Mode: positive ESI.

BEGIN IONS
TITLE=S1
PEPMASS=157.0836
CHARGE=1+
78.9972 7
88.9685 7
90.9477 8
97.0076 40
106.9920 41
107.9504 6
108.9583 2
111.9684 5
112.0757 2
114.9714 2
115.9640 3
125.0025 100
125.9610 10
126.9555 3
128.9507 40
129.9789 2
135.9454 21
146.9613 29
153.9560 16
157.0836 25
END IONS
Best ion formula, uncertain: C6H14NaO3+. This spectrum alone may not be enough to confirm it. Much of the strong signal is not assigned to this ion. Retention 0.8 min.

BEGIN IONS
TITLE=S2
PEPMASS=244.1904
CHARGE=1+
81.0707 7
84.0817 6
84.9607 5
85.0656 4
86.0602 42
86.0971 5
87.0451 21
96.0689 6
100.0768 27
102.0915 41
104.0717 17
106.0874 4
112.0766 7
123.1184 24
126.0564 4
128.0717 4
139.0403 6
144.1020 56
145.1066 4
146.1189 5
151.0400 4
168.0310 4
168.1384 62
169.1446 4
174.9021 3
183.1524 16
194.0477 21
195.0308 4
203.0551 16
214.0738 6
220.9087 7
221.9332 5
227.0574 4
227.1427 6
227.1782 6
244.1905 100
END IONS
Ion C13H26NO3+, likely [M+H]+ of C13H25NO3; structure open. Retention 0.6 min.
Peak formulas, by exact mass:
- 244.1905 C13H26NO3+ precursor
- 168.1384 C10H18NO+
- 144.1020 C7H14NO2+
- 112.0766 C6H10NO+
- 102.0915 C5H12NO+
- 86.0971 C5H12N+
- 86.0602 C4H8NO+
- 85.0656 C5H9O+
- 84.0817 C5H10N+
- 81.0707 C6H9+

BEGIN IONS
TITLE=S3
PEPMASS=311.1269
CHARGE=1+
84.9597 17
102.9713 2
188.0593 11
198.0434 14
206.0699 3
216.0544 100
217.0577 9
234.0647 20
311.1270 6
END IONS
Ranked ion formulas (unconfirmed): C14H20ClN4O2+, score 0.11. Retention 1.0 min.

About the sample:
Species: Zea mays with Bacillus subtilis
Instrument: Q-Exactive
Preparation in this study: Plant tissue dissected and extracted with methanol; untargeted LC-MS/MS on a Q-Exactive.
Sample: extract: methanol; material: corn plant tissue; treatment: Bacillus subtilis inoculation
Title: Corn-Bacillus Interaction V
Repository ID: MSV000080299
